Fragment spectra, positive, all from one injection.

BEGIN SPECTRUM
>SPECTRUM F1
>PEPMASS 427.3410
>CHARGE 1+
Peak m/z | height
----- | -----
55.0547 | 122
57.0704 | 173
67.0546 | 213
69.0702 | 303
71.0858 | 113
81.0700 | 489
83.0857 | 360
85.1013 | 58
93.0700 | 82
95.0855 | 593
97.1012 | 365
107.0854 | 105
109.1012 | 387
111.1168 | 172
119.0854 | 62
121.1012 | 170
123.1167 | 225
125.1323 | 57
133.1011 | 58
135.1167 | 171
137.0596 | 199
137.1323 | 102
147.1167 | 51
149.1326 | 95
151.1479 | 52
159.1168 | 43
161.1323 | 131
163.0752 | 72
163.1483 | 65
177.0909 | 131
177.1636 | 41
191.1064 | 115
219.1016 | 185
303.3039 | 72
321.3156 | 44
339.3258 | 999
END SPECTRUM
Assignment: Best ion formula, uncertain: C25H47O5+. Another ion of the same compound would help confirm this. (p = 0.87). RT 436 s.

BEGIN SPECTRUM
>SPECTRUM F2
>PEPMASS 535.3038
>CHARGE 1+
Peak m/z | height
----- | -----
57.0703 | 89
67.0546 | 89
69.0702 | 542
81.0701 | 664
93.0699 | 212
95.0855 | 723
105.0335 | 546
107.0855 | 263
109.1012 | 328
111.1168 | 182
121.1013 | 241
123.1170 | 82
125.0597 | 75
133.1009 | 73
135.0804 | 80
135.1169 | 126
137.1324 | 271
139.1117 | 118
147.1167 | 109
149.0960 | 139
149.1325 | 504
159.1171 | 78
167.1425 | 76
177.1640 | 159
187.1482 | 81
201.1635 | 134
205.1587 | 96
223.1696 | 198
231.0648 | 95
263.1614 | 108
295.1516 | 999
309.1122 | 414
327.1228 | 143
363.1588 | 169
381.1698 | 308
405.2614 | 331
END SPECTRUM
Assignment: Fragments with one fitting formula: 95.0855 C7H11+, 81.0701 C6H9+, 69.0702 C5H9+. Formula candidates: C31H44NaO6+ (score 0.16, explains 96%). RT 436 s.

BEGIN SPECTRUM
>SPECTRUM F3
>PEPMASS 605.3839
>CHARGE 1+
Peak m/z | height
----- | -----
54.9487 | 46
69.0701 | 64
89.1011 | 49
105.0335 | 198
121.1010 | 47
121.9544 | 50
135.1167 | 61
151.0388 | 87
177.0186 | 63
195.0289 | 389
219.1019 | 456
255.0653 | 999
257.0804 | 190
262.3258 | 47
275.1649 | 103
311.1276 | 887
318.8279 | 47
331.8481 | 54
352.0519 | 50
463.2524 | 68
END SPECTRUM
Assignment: Ion C38H53O6+, likely [M+H]+ of C38H52O6; structure open. (p = 0.82). RT 438 s.

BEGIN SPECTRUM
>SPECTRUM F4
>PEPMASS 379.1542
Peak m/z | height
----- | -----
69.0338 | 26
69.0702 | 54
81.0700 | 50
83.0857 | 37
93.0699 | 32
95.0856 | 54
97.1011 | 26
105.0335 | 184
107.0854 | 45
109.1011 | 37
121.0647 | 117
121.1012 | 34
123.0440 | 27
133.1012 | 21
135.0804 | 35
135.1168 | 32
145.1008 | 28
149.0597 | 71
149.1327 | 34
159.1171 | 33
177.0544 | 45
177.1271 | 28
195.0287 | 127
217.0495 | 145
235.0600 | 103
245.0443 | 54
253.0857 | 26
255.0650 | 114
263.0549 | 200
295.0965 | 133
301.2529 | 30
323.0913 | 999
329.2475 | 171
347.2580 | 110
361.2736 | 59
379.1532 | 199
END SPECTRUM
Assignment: Precursor loses C4H8 to 323.0913. Best ion formula, uncertain: C23H23O5+. (p = 0.54). RT 441 s.

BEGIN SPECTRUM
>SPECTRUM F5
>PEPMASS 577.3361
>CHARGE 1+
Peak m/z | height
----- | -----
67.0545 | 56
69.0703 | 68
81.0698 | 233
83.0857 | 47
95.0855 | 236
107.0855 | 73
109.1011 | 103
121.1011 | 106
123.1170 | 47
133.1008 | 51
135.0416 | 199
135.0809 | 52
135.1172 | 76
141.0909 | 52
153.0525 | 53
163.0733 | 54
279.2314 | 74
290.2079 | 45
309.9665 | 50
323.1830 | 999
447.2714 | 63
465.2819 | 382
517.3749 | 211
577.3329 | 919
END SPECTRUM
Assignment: Fragments with one fitting formula: 109.1011 C8H13+, 95.0855 C7H11+, 81.0698 C6H9+. Formula candidates: C30H50NaO9+ (score 0.09, explains 90%). RT 442 s.

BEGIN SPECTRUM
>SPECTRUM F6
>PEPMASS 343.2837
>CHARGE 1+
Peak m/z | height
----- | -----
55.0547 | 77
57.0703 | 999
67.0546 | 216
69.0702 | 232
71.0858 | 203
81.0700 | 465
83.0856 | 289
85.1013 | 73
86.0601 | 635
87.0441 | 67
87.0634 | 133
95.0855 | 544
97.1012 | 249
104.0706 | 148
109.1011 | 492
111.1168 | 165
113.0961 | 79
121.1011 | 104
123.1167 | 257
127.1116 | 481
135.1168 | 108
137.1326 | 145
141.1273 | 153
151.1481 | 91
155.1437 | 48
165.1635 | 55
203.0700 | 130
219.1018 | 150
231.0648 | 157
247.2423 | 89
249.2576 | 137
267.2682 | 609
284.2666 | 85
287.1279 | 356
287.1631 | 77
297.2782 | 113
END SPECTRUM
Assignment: Precursor loses CH2O2 to 297.2782. Best ion formula, uncertain: C20H39O4+. (p = 0.54). RT 444 s.

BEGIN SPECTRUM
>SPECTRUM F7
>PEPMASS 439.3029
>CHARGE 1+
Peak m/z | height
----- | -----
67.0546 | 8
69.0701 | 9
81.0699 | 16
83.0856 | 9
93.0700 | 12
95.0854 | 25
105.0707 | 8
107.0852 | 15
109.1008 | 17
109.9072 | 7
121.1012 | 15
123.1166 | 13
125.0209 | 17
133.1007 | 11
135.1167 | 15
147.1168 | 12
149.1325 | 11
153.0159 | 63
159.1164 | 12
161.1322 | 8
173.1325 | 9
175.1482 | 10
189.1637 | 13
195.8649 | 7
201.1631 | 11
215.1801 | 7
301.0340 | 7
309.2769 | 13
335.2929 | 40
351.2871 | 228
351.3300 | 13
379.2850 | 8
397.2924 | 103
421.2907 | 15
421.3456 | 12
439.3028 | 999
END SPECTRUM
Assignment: Precursor loses C2H2O to 397.2924. Ion C23H44NaO6+, likely [M+Na]+ of C23H44O6; structure open. This scan alone may not settle the call. (p = 0.88). RT 444 s.

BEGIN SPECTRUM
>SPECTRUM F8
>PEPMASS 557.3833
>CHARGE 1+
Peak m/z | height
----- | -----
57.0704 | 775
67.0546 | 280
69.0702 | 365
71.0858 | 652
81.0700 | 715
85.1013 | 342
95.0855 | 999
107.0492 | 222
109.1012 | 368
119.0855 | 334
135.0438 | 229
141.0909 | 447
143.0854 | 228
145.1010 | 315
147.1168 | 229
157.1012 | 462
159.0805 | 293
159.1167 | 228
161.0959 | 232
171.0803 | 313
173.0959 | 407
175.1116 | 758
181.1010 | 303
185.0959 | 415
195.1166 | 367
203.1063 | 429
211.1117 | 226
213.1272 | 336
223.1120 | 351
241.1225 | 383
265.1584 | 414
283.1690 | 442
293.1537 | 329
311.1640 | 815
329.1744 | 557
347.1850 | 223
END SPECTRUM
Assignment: Ion C34H53O6+, likely [M+H]+ of C34H52O6; structure open. (p = 0.71). RT 444 s.

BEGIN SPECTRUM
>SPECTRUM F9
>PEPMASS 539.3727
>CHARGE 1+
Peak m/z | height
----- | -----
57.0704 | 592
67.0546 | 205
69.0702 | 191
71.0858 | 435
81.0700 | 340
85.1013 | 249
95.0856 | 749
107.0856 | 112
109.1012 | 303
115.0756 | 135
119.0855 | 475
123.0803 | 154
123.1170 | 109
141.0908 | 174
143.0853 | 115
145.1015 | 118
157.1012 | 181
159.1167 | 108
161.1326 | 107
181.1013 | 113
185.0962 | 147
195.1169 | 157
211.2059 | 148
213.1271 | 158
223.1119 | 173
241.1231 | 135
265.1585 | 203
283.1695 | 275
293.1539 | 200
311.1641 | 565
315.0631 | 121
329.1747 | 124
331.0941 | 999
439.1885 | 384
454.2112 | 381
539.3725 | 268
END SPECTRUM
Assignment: Fragment formulas: 311.1641 C20H23O3+, 119.0855 C9H11+, 95.0856 C7H11+, 81.0700 C6H9+, 71.0858 C5H11+, 57.0704 C4H9+. Best ion formula, uncertain: C34H51O5+. (p = 0.89). RT 445 s.
Structure candidates, most likely first: CCCCCCCCCCCCCC(=O)OC12CC(C)C34OC35C=C(C)C(=O)C5(O)CC(CO)=CC4C1C2(C)C as [M+H-H2O]+, p=0.05 | CCCCCCCCCCCCCC(=O)OC12CC(C)C3(O)C(C=C(CO)CC4(O)C(=O)C(C)=CC43O)C1C2(C)C as [M+H-2H2O]+, p=0.04 | C=C(C)C12CC(C)C34OC(CCCCCCCCCCCCC)(OC1C3C=C(CO)CC1(O)C(=O)C(C)=CC14)O2 as [M+H-H2O]+, p=0.03 | not listed, p=0.88

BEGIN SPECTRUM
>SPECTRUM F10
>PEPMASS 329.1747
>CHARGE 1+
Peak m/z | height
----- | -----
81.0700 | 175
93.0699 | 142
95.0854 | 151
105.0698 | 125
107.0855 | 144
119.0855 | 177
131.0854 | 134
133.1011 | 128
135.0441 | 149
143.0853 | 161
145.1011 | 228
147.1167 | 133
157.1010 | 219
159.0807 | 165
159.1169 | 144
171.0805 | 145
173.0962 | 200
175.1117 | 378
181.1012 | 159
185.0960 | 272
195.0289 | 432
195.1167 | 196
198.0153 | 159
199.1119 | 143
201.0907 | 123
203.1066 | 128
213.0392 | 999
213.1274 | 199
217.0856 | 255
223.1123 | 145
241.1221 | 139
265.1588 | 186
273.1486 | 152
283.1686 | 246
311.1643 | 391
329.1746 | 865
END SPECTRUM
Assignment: Precursor loses H2O to 311.1643, CH2O2 to 283.1686, CH2O2 + H2O to 265.1588. Fragments: 311.1643 C20H23O3+, 217.0856 C13H13O3+, 185.0960 C13H13O+, 175.1117 C12H15O+. The ion is C20H25O4+. (p = 0.99). RT 446 s.

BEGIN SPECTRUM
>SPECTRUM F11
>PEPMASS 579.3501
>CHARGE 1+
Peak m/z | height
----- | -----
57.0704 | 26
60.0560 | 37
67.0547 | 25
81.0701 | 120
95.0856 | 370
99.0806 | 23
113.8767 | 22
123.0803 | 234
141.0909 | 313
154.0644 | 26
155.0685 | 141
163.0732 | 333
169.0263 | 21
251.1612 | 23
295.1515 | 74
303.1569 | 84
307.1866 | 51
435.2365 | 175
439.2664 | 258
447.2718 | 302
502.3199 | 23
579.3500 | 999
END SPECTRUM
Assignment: Fragments with one fitting formula: 141.0909 C8H13O2+, 123.0803 C8H11O+, 95.0856 C7H11+. RT 448 s.

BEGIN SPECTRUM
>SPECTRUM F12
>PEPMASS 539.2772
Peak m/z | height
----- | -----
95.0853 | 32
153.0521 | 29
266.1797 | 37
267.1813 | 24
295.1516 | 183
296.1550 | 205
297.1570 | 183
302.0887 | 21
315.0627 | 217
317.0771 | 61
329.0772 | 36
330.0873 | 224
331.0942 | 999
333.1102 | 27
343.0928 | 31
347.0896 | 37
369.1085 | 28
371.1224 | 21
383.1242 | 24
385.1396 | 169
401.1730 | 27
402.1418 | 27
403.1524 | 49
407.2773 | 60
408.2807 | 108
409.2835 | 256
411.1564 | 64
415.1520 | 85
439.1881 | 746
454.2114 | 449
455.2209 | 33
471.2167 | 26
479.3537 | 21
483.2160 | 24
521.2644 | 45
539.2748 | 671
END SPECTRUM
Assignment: Ion C33H40NaO5+, likely [M+Na]+ of C33H40O5; structure open. Another ion of the same compound would help confirm this. (p = 0.72). RT 451 s.

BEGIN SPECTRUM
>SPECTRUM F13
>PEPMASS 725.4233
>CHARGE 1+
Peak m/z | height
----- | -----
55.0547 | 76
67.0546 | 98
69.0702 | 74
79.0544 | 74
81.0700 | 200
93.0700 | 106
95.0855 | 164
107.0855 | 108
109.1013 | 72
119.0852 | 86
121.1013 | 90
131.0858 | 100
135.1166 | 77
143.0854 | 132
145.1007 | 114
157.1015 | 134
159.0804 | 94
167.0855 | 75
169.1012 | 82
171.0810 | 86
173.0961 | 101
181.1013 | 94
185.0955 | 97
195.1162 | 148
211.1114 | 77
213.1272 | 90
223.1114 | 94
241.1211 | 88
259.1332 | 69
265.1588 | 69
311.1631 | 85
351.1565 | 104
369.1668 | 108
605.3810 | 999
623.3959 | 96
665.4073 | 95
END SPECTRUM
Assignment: Fragments with one fitting formula: 157.1015 C12H13+, 95.0855 C7H11+, 81.0700 C6H9+. Formula candidates: C40H62NaO10+ (score 0.32, explains 96%). RT 454 s.

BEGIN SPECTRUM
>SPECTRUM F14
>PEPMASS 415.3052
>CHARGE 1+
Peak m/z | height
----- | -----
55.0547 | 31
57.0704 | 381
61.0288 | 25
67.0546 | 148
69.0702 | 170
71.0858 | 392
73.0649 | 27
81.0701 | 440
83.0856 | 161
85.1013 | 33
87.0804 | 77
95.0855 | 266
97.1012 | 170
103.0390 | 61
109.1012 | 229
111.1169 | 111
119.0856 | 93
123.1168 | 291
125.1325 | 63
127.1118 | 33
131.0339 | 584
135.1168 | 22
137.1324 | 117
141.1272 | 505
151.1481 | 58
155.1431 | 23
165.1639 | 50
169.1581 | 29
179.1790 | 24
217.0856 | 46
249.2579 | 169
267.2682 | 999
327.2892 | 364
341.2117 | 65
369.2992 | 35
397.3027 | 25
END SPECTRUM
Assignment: Fragments with one fitting formula: 141.1272 C9H17O+, 131.0339 C5H7O4+, 81.0701 C6H9+. RT 455 s.

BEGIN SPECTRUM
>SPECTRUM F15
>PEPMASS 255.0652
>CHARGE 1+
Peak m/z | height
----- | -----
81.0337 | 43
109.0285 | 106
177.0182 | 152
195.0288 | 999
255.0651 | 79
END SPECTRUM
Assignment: Precursor loses C6H6 to 177.0182. Best ion formula, uncertain: C15H11O4+. May be an in-source fragment. Much of the strong signal is not assigned to this ion. RT 456 s.

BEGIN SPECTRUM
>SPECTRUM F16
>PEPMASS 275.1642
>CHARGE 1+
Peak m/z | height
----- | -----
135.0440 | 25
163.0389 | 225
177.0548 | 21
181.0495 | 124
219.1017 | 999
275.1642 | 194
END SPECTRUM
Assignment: Precursor loses C4H8 to 219.1017. Best ion formula, uncertain: C17H23O3+. (p = 0.80). RT 457 s.
Structure candidates for C17H22O3 [M+H]+, most likely first: Nervogenic acid, CC(C)=CCc1cc(C(=O)O)cc(CC=C(C)C)c1O, p=0.22 | not listed, p=0.78

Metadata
Source given for the study: environmental samples
MS platform: Q Exactive
Method: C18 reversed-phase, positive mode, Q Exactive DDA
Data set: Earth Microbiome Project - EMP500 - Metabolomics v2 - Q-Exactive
